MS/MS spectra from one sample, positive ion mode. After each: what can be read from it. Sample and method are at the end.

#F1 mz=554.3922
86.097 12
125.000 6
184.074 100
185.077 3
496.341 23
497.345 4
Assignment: Likely formula C26H53N2O7P ([M+NH4]+, ion C26H57N3O7P+). (p = 0.71). Eluted at 3.6 min.
Annotated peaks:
  86.097 C5H12N+
  496.341 C24H51NO7P+

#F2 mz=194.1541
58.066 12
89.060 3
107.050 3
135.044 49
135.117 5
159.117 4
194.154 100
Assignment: Likely formula C12H19NO ([M+H]+, ion C12H20NO+). Eluted at 3.7 min.

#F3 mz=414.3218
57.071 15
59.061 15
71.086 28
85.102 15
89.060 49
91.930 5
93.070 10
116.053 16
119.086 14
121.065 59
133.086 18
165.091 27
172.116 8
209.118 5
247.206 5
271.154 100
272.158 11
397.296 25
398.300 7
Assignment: Likely formula C23H40O5 ([M+NH4]+, ion C23H44NO5+). (p = 0.96). Eluted at 3.7 min.
Annotated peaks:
  57.071 C4H9+
  71.086 C5H11+
  85.102 C6H13+
  93.070 C7H9+
  119.086 C9H11+
  121.065 C8H9O+
  165.091 C10H13O2+
  209.118 C12H17O3+
  271.154 C14H23O5+
  397.296 C23H41O5+
Ranked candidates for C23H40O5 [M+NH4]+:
  CCCCCCC(C)(C)c1ccc(OCCOCCOCCOCCO)cc1 0.30
  other 0.70

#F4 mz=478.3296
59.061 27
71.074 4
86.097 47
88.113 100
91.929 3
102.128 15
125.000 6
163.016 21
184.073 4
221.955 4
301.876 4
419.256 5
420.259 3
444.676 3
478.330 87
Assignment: A weak lead: LPC 16:0, C24H50NO7P, [M+H-H2O]+. (p = 0.62). Eluted at 3.7 min.
Annotated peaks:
  86.097 C5H12N+
  88.113 C5H14N+
  102.128 C6H16N+
  125.000 C2H6O4P+
  163.016 C5H8O4P+
  184.073 C5H15NO4P+
  419.256 C21H40O6P+
  478.330 C24H49NO6P+ (precursor)

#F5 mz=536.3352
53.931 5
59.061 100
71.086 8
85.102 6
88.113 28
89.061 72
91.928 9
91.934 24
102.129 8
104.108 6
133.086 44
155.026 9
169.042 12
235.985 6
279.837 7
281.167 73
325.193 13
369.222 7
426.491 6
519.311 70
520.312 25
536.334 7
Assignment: Ion formula probably C24H52NNaO8P+. Another ion of the same compound would help confirm this. (p = 0.69). Eluted at 3.8 min.
Annotated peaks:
  71.086 C5H11+
  85.102 C6H13+
  88.113 C5H14N+
  89.061 C4H9O2+
  102.129 C6H16N+
  104.108 C5H14NO+
  133.086 C6H13O3+
  519.311 C24H49NaO8P+
  536.334 C24H52NNaO8P+ (precursor)

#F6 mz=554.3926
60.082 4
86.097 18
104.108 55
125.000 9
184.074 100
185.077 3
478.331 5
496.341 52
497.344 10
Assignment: Likely formula C26H53N2O7P ([M+NH4]+, ion C26H57N3O7P+). (p = 0.72). Eluted at 3.8 min.
Annotated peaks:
  60.082 C3H10N+
  86.097 C5H12N+
  104.108 C5H14NO+
  478.331 C24H49NO6P+
  496.341 C24H51NO7P+

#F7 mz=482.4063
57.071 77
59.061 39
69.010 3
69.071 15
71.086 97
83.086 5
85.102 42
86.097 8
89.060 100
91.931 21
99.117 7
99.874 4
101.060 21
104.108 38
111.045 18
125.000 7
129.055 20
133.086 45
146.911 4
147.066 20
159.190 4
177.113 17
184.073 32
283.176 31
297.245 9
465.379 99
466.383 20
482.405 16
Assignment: Mass differences fit NH3 to 465.379. Fragments with one fitting formula: 104.108 C5H14NO+, 99.117 C7H15+, 89.060 C4H9O2+, 86.097 C5H12N+, 85.102 C6H13+, 71.086 C5H11+, 69.071 C5H9+, 59.061 C2H7N2+, 57.071 C4H9+. Possible markers: 104.108 (choline), 89.060 (polyethylene glycol unit). Eluted at 3.8 min.

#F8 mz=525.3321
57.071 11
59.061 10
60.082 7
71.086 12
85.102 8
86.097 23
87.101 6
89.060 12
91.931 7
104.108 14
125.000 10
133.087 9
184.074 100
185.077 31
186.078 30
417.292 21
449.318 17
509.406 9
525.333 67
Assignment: Fragments with one fitting formula: 104.108 C5H14NO+, 89.060 C4H9O2+, 86.097 C5H12N+, 85.102 C6H13+, 71.086 C5H11+, 60.082 C3H10N+, 59.061 C2H7N2+, 57.071 C4H9+. Eluted at 3.8 min.

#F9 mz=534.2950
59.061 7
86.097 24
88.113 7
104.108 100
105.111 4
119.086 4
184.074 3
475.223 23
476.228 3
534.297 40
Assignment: Likely the lipid LPC 16:0 (C24H50NO7P, [M+K]+). (p = 0.83). Eluted at 3.8 min.
Annotated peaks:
  86.097 C5H12N+
  88.113 C5H14N+
  104.108 C5H14NO+
  475.223 C21H41KO7P+
  534.297 C24H50KNO7P+ (precursor)

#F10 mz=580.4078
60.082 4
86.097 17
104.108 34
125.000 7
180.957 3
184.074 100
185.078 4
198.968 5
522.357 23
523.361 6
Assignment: Ion formula probably C28H59N3O7P+. (p = 0.74). Eluted at 3.8 min.
Annotated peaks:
  86.097 C5H12N+
  104.108 C5H14NO+
  125.000 C2H6O4P+
  522.357 C26H53NO7P+

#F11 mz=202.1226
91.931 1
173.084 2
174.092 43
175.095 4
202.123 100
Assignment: [M+H]+ of C13H15NO; best candidate, uncertain: 6-ethoxy-2,4-dimethylquinoline, CCOc1ccc2nc(C)cc(C)c2c1. (p = 0.66). Eluted at 3.8 min.
Annotated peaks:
  174.092 C11H12NO+
  202.123 C13H16NO+ (precursor)
Ranked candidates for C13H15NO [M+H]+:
  6-ethoxy-2,4-dimethylquinoline, CCOc1ccc2nc(C)cc(C)c2c1 0.66
  other 0.34

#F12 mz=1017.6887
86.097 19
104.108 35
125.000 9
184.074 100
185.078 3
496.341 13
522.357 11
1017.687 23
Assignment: Fragments with one fitting formula: 104.108 C5H14NO+, 86.097 C5H12N+. Possible markers: 104.108 (choline). Eluted at 3.8 min.

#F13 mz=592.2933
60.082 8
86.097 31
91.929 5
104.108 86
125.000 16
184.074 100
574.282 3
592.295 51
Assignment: Candidate ion formulas, none certain: C25H47NNaO13+ (87% of fragment height). Fragments with one fitting formula: 104.108 C5H14NO+, 86.097 C5H12N+, 60.082 C3H10N+. Possible markers: 104.108 (choline). Eluted at 3.9 min.

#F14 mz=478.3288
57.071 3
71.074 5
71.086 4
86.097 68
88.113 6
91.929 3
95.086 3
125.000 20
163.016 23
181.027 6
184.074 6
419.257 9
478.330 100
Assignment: Likely the lipid LPC 16:0 (C24H50NO7P, [M+H-H2O]+). (p = 0.89). Eluted at 3.9 min.
Annotated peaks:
  57.071 C4H9+
  71.086 C5H11+
  86.097 C5H12N+
  88.113 C5H14N+
  95.086 C7H11+
  125.000 C2H6O4P+
  163.016 C5H8O4P+
  181.027 C5H10O5P+
  184.074 C5H15NO4P+
  419.257 C21H40O6P+
  478.330 C24H49NO6P+ (precursor)

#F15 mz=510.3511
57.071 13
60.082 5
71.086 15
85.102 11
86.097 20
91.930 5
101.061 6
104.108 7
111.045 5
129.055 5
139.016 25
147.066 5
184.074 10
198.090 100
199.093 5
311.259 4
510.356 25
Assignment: Ion formula probably C25H53NO7P+. (p = 0.58). Eluted at 3.9 min.
Annotated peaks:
  57.071 C4H9+
  60.082 C3H10N+
  71.086 C5H11+
  85.102 C6H13+
  86.097 C5H12N+
  101.061 C5H9O2+
  104.108 C5H14NO+
  111.045 C6H7O2+
  129.055 C6H9O3+
  139.016 C3H8O4P+
  147.066 C6H11O4+
  184.074 C5H15NO4P+
  198.090 C6H17NO4P+
  311.259 C19H35O3+
  510.356 C25H53NO7P+ (precursor)
Ranked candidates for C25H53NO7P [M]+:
  CCCCCCCCCCCCCCCC(=O)OCC(O)COP(=O)(OC)OCC[N+](C)(C)C 0.33
  other 0.67

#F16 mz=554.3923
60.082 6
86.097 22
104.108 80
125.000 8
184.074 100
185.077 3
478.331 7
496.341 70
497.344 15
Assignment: Likely formula C26H53N2O7P ([M+NH4]+, ion C26H57N3O7P+). (p = 0.72). Eluted at 3.9 min.
Annotated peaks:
  60.082 C3H10N+
  86.097 C5H12N+
  104.108 C5H14NO+
  478.331 C24H49NO6P+
  496.341 C24H51NO7P+

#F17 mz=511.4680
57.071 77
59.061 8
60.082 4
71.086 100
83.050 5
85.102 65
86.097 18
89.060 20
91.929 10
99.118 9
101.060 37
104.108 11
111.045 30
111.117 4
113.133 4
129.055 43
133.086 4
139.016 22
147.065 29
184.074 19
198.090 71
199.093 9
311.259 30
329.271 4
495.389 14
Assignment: Fragments with one fitting formula: 104.108 C5H14NO+, 99.118 C7H15+, 89.060 C4H9O2+, 86.097 C5H12N+, 85.102 C6H13+, 71.086 C5H11+, 59.061 C2H7N2+, 57.071 C4H9+. Possible markers: 89.060 (polyethylene glycol unit). Eluted at 3.9 min.

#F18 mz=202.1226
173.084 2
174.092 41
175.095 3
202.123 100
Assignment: [M+H]+ of C13H15NO; best candidate, uncertain: 6-ethoxy-2,4-dimethylquinoline, CCOc1ccc2nc(C)cc(C)c2c1. (p = 0.66). Eluted at 4.0 min.
Annotated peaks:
  174.092 C11H12NO+
  202.123 C13H16NO+ (precursor)
Ranked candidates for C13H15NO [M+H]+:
  6-ethoxy-2,4-dimethylquinoline, CCOc1ccc2nc(C)cc(C)c2c1 0.66
  other 0.34

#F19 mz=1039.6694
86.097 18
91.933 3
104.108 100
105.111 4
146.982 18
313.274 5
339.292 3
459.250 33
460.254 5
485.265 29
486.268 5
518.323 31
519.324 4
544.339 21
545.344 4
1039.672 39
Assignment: Likely the lipid LPC 18:2 (C26H50NO7P, [2M+H]+). Another ion of the same compound would help confirm this. (p = 0.76). Eluted at 4.0 min.
Annotated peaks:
  86.097 C5H12N+
  104.108 C5H14NO+
  313.274 C19H37O3+
  1039.672 C52H101N2O14P2+ (precursor)

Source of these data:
Species: Homo sapiens
Acquired on: Q-Exactive
Preparation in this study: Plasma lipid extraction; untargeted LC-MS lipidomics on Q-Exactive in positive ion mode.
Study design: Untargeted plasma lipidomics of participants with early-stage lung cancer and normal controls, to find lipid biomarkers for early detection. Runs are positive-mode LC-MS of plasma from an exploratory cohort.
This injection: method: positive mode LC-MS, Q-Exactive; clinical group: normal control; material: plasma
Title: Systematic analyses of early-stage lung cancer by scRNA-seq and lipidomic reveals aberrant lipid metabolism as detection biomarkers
